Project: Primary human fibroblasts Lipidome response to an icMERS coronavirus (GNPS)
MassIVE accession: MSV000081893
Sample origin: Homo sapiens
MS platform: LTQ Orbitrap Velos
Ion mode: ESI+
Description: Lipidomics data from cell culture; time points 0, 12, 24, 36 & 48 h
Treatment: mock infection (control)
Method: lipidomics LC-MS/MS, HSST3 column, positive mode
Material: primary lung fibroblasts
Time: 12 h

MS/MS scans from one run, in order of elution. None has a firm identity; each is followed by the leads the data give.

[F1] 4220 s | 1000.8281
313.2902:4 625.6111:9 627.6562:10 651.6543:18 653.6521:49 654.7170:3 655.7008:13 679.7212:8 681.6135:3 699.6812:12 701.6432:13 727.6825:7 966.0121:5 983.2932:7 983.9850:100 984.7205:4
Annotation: Main product ions: 727.6825 C45H91O6+, 701.6432 C46H85O4+, 625.6111 C40H81O4+, 313.2902 C23H37+. Tentative composition C65H110NO6+.

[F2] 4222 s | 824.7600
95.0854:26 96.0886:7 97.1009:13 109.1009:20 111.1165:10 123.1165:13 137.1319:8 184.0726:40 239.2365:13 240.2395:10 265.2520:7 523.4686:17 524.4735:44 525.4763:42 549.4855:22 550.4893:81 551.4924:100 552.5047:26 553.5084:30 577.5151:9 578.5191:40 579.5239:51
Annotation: By mass alone: 109.1009 C8H13+, 97.1009 C7H13+, 95.0854 C7H11+. Formula: undetermined. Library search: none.

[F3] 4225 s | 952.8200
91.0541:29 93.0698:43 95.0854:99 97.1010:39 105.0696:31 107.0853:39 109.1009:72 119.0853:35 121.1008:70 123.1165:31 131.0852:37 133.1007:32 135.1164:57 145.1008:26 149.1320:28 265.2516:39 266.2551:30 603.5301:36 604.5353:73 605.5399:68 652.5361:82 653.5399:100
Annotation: Tentative composition C61H108NO6+. The selected precursor is its M+2 isotope peak.

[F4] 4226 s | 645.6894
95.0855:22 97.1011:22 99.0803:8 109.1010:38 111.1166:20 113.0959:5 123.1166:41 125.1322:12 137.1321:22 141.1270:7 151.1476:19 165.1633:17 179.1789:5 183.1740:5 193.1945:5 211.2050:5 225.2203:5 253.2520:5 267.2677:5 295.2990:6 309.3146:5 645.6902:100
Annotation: By mass alone: 123.1166 C9H15+, 109.1010 C8H13+, 95.0855 C7H11+. Candidate ion formulas, none certain: C45H89O+ (100% of fragment height). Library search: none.

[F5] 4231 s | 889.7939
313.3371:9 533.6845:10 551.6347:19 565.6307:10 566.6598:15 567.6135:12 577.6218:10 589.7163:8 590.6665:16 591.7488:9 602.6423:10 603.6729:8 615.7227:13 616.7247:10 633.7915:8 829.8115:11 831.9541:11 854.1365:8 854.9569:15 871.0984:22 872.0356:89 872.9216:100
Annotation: Tentative composition C56H106NO6+. The selected precursor is its M+1 isotope peak.

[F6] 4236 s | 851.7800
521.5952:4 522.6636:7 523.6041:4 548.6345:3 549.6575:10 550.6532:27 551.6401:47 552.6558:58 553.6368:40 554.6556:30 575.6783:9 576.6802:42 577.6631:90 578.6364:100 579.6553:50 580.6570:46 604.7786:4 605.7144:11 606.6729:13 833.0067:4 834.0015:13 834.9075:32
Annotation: Tentative composition C52H103N2O6+. This scan alone may not settle the call.

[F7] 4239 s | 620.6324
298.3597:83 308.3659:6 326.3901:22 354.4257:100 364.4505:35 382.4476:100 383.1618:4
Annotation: Composition C41H82NO2+; not identified further. This scan alone may not settle the call. Some main peaks are unassigned, so the spectrum may be mixed.

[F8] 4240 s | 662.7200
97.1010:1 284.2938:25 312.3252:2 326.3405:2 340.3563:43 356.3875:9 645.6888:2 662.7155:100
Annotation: Fragment formulas: 645.6888 C45H89O+, 356.3875 C23H50NO+, 340.3563 C22H46NO+, 326.3405 C21H44NO+, 312.3252 C20H42NO+, 284.2938 C18H38NO+. Tentative composition C45H92NO+.
Chance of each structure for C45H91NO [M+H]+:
- CCCCCCCCCCCCCCCCCCCCCCCNC(=O)CCCCCCCCCCCCCCCCCCCCC (in silico), p=0.17
- other, p=0.83

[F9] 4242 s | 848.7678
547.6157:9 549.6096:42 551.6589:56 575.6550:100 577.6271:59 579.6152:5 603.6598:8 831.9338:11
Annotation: Composition C53H102NO6+; not identified further. This scan alone may not settle the call.

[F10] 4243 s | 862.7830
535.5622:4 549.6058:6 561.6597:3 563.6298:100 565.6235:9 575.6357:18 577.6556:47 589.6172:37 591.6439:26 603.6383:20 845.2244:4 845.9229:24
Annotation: Tentative composition C54H104NO6+. This scan alone may not settle the call.

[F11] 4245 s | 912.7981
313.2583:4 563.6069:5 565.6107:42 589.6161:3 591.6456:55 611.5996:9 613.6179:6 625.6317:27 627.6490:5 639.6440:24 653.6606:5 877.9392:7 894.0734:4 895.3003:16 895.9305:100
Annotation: Fragment formulas: 653.6606 C46H85O+, 639.6440 C45H83O+, 625.6317 C44H81O+, 591.6456 C41H83O+, 563.6069 C39H79O+. Tentative composition C58H106NO6+.

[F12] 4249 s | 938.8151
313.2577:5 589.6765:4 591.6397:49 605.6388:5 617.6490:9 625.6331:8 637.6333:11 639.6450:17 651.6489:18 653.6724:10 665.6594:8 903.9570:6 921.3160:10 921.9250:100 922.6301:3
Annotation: Tentative composition C60H108NO6+. This scan alone may not settle the call.

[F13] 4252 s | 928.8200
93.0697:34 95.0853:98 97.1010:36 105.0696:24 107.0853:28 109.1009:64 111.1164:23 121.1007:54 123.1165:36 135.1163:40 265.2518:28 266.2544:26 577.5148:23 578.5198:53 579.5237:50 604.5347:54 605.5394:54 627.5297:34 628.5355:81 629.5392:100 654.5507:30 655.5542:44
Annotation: Tentative composition C59H108NO6+. The selected precursor is its M+2 isotope peak.

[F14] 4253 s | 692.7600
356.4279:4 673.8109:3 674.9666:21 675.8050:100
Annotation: Reads as inorganic or metal-containing ion.

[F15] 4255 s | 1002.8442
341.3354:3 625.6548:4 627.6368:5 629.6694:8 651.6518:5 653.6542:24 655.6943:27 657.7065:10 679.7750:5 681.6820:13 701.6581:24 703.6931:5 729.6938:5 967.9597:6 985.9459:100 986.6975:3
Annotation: Main product ions: 703.6931 C47H91O3+, 653.6542 C46H85O+. Tentative composition C65H112NO6+. Some main peaks are unassigned, so the spectrum may be mixed.

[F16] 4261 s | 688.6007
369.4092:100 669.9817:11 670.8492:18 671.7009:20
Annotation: Tentative composition C47H78NO2+.
Chance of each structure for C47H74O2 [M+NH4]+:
- CCC=CCC=CCC=CCC=CCCCCCC(=O)OC1CCC2(C)C(=CCC3C2CCC2(C)C(C(C)C=CC(C)C(C)C)CCC32)C1, p=0.15
- other, p=0.85

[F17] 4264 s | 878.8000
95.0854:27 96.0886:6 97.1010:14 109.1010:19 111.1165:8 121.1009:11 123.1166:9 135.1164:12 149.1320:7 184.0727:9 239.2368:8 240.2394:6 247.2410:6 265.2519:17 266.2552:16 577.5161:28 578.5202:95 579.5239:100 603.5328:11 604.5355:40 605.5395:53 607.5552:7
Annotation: Tentative composition C55H106NO6+. The selected precursor is its M+2 isotope peak.

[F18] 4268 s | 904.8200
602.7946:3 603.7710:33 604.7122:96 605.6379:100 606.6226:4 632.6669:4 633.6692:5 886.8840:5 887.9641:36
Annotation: Tentative composition C57H108NO6+. The selected precursor is its M+2 isotope peak.

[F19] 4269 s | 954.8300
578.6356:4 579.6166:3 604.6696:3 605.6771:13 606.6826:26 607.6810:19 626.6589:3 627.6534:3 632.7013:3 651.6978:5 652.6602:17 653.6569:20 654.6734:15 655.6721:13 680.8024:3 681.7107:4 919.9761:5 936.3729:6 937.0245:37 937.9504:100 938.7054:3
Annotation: Tentative composition C61H110NO6+. The selected precursor is its M+2 isotope peak.

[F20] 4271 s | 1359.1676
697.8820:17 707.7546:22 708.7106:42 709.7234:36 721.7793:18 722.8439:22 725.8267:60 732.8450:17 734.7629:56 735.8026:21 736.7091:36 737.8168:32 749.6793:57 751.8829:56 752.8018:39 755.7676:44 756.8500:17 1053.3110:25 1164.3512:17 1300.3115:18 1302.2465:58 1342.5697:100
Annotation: Tentative composition C94H152NO4+. Another ion of the same compound would help confirm this. Some main peaks are unassigned, so the spectrum may be mixed.

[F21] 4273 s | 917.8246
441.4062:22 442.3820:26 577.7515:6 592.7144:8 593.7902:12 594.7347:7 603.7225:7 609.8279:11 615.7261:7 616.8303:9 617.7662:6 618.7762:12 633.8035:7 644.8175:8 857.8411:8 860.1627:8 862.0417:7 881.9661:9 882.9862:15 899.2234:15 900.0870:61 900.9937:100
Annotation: Tentative composition C57H109N2O6+. Another ion of the same compound would help confirm this.

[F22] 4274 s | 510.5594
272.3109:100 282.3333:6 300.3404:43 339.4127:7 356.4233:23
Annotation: Composition C34H72NO+; not identified further. This scan alone may not settle the call. Some main peaks are unassigned, so the spectrum may be mixed.
